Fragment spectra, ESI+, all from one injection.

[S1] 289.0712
262.0804, 12 | 261.0780, 100 C15H9N4O+ | 241.1399, 7 | 233.0814, 16 C14H9N4+ | 206.0717, 11 C13H8N3+ | 195.0753, 7 | 181.0580, 6 | 180.0630, 6 | 179.0608, 30 C12H7N2+ | 174.0582, 26 | 171.0616, 10 | 170.0684, 9 | 170.0651, 7 | 162.0811, 6 | 160.0759, 5 | 159.0940, 14 | 157.0760, 7 | 155.0604, 5 | 153.0652, 7 | 152.0496, 8 C11H6N+ | 146.0622, 8 | 145.1060, 8 | 142.0723, 6 | 140.0517, 7 | 132.0438, 9 | 130.0658, 18 | 128.0518, 28 | 125.0691, 6 | 120.0454, 5 | 118.0647, 6 | 106.0405, 5 | 100.0400, 10 | 95.0490, 12 | 91.0541, 10 | 86.0058, 6 | 80.0502, 6
Assignment: Tentative composition C16H9N4O2+. tR 352 s.
Chance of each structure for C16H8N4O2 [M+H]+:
- O=c1nc2cc3[nH]c4c(=O)c5ccccc5c4[nH]c3cc2n1 18%
- something else 82%

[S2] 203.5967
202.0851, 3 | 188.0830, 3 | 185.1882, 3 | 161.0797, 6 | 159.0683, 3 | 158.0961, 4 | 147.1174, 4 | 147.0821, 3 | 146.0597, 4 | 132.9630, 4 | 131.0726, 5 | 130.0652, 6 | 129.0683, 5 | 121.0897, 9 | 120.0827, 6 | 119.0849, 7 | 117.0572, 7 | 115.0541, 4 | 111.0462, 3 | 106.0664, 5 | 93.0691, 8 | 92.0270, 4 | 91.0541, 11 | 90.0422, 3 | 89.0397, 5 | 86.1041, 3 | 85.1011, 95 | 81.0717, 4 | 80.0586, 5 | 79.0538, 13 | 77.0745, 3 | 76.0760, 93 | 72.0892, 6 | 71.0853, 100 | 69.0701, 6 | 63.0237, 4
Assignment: No annotation. tR 353 s.

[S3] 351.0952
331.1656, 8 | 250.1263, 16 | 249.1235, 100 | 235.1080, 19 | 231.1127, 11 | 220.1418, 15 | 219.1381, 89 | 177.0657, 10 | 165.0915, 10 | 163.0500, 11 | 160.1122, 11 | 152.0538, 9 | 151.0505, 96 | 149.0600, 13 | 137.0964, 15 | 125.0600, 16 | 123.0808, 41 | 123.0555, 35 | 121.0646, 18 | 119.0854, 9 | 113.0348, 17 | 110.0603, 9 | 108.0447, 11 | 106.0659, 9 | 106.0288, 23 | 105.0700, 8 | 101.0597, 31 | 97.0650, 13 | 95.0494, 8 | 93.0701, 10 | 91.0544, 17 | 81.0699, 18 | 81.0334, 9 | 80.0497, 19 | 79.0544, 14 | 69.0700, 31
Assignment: Fragments with one fitting formula: 160.1122 C11H14N+, 137.0964 C9H13O+, 125.0600 C7H9O2+, 123.0808 C8H11O+, 119.0854 C9H11+, 108.0447 C6H6NO+, 106.0659 C7H8N+, 105.0700 C8H9+, 97.0650 C6H9O+, 95.0494 C6H7O+, 93.0701 C7H9+, 91.0544 C7H7+, 81.0699 C6H9+, 80.0497 C5H6N+, 79.0544 C6H7+, 69.0700 C5H9+. tR 352 s.

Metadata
Organism or sample type: Penicillium chrysogenum
Instrument: impact II
Preparation in this study: Fungal extracts analyzed on a Bruker Impact II QTOF mass spectrometer.
Sample metadata: material: fungal extract
Study: Set of Amazonian fungal strains part 3
